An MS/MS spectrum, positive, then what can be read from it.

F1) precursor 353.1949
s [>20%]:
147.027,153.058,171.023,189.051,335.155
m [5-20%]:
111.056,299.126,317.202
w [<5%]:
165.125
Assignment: The ion is C19H29O6+. A better scan would help confirm this. Some main peaks are unassigned, so the spectrum may be mixed. tR 371 s.

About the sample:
Source given for the study: soil microbial community
Instrument: LTQ Orbitrap Velos Pro
Material: arid grassland soil
Time: 0 min after wet-up
Treatment: dry soil, no rewetting
Method: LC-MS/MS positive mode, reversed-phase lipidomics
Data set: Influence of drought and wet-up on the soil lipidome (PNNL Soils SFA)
Tags: soil lipidomics, drought, wet-up
